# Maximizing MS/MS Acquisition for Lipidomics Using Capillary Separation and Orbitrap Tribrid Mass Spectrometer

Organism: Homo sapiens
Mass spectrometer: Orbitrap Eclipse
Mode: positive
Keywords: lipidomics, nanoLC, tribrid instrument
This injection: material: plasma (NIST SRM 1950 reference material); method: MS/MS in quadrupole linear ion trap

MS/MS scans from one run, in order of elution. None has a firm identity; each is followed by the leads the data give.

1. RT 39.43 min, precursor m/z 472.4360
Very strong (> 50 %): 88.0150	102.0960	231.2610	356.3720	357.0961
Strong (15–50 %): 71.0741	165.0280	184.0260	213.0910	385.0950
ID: Tentative composition C28H58NO4+. Some main peaks are unassigned, so the spectrum may be mixed.

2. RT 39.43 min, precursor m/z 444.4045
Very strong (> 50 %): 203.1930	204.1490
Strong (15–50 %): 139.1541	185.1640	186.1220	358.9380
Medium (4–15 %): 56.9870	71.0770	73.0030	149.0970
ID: Tentative composition C26H54NO4+. Some main peaks are unassigned, so the spectrum may be mixed.

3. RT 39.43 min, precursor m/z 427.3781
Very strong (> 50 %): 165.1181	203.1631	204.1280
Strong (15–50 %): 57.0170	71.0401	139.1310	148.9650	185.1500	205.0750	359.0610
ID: Tentative composition C26H51O4+. Some main peaks are unassigned, so the spectrum may be mixed.

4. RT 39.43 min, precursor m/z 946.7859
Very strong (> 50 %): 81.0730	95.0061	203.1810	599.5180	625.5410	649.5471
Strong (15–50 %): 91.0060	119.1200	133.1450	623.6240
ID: Composition C61H104NO6+; not identified further.

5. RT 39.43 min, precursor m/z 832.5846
Very strong (> 50 %): 184.0220	649.5690
Strong (15–50 %): 86.0110	146.9100	533.4220 [C36H55NO2+•]	535.4730 [C37H61NO+•]	561.5131	573.4641	601.4970 [C42H65O2+]	773.4481
ID: Tentatively the lipid PC 40:7 (C48H82NO8P, [M+H]+). Estimated probability 0.57.

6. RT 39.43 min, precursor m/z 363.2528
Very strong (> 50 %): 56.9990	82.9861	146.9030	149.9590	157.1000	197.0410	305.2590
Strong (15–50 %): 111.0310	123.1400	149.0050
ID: Tentative composition C22H35O4+. Some main peaks are unassigned, so the spectrum may be mixed.

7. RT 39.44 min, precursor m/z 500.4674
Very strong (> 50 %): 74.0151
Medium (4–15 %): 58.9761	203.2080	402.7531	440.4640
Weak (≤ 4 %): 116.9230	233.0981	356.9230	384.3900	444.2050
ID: Tentative composition C30H62NO4+. Estimated probability 0.57.

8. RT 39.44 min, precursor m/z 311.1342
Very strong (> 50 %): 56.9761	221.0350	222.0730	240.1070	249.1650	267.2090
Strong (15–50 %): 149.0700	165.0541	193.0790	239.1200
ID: Likely siloxane background ion. A better scan would help confirm this. Estimated probability 0.93.

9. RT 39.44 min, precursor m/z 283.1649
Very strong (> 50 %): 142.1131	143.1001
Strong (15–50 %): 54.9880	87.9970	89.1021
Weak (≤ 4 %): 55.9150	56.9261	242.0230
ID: Tentative composition C14H23N2O4+. A better scan would help confirm this. Some main peaks are unassigned, so the spectrum may be mixed.

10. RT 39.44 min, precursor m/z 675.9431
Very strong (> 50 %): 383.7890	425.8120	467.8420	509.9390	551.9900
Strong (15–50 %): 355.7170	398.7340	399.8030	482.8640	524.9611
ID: Likely inorganic or metal-containing ion. Estimated probability 0.65.

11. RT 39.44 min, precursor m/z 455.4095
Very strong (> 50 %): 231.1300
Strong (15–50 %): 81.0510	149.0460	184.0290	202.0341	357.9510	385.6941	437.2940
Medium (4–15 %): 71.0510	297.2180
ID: Tentative composition C28H55O4+. This ion alone may not settle the call. Some main peaks are unassigned, so the spectrum may be mixed.

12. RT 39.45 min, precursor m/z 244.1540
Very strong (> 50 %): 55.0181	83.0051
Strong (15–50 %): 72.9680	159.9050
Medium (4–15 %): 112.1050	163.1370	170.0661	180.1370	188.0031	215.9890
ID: Tentative composition C12H22NO4+. Some main peaks are unassigned, so the spectrum may be mixed.

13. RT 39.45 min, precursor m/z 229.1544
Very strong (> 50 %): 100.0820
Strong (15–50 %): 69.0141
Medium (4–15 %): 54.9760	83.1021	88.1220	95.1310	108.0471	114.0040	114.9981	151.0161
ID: Tentative composition C11H21N2O3+. A better scan would help confirm this. Some main peaks are unassigned, so the spectrum may be mixed.

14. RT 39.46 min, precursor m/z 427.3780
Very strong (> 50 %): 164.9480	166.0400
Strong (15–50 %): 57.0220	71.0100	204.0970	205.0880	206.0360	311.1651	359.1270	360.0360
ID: Tentative composition C26H51O4+. A better scan would help confirm this. Some main peaks are unassigned, so the spectrum may be mixed.

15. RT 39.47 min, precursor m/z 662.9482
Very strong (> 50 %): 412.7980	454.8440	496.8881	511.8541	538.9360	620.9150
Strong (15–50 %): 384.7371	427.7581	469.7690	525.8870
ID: Likely inorganic or metal-containing ion. Estimated probability 0.65.

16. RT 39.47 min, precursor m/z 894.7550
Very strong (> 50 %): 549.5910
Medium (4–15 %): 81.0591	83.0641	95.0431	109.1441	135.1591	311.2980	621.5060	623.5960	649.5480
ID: Tentative composition C57H100NO6+.

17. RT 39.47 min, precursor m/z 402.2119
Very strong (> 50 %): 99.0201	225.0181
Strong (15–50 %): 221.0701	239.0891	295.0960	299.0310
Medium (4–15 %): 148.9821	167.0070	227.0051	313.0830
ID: Likely siloxane background ion. A better scan would help confirm this. Estimated probability 0.93.

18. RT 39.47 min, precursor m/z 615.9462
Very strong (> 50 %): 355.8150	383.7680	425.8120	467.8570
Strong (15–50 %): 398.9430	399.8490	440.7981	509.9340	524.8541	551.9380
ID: Likely inorganic or metal-containing ion. Estimated probability 0.65.

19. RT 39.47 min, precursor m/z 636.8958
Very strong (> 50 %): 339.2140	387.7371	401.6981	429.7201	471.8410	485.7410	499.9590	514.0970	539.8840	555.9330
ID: Likely inorganic or metal-containing ion. Estimated probability 0.65.

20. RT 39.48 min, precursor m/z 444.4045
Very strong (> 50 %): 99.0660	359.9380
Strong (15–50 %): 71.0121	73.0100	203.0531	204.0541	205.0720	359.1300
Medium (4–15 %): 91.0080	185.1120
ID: Tentative composition C26H54NO4+. Some main peaks are unassigned, so the spectrum may be mixed.

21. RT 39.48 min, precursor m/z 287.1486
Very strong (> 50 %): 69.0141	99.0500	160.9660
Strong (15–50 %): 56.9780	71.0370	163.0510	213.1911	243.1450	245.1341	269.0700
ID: Formula: undetermined. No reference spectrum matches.

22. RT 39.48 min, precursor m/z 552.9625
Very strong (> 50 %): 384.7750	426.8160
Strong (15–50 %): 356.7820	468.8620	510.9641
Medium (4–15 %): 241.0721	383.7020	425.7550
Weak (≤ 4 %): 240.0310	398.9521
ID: Likely inorganic or metal-containing ion. Estimated probability 0.80.

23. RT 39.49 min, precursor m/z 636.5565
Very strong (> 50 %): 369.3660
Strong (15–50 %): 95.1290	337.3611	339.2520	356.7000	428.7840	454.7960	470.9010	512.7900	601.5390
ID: Tentative composition C39H74NO5+. A better scan would help confirm this. Some main peaks are unassigned, so the spectrum may be mixed.

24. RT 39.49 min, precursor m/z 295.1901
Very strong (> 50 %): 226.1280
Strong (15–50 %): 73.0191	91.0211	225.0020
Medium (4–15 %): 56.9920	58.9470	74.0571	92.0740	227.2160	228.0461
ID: Tentative composition C17H27O4+. This ion alone may not settle the call. Some main peaks are unassigned, so the spectrum may be mixed.

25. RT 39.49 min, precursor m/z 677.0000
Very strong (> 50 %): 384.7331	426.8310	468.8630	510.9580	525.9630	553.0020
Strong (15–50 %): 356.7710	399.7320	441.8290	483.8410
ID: Likely inorganic or metal-containing ion. Estimated probability 0.65.

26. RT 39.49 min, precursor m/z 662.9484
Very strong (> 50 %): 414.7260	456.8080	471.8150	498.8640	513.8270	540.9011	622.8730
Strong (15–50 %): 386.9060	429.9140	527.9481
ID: Likely inorganic or metal-containing ion. Estimated probability 0.65.

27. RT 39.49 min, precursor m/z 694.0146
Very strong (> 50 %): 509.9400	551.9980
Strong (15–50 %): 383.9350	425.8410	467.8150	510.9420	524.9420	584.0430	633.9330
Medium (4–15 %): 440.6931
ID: Likely inorganic or metal-containing ion. Estimated probability 0.65.

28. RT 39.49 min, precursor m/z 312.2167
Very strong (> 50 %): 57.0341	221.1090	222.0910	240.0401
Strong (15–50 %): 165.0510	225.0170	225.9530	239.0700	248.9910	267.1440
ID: Tentative composition C17H30NO4+. Some main peaks are unassigned, so the spectrum may be mixed.

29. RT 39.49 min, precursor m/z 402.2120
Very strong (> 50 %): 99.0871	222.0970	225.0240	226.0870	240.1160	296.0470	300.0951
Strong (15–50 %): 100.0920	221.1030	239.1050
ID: Likely siloxane background ion. A better scan would help confirm this. Estimated probability 0.93.

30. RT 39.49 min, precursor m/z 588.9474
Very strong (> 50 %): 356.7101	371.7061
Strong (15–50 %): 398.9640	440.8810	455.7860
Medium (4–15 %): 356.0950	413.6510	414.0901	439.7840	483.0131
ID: Likely inorganic or metal-containing ion. Estimated probability 0.65.

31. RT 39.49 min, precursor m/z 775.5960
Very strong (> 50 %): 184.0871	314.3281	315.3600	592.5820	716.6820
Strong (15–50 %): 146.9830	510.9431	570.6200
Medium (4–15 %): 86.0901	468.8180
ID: Tentative composition C42H84N2O8P+.

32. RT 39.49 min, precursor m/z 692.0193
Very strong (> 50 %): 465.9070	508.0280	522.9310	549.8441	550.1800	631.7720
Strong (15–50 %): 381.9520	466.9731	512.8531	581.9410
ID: Likely inorganic or metal-containing ion. Estimated probability 0.65.

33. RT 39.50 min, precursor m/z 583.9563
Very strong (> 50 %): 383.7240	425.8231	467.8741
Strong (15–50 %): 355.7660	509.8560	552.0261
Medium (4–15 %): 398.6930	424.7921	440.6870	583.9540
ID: Likely inorganic or metal-containing ion. Estimated probability 0.65.

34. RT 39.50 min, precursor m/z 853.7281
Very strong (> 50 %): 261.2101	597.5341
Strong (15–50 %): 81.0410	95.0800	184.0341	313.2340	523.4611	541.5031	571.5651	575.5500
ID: Tentative composition C55H97O6+. Some main peaks are unassigned, so the spectrum may be mixed.
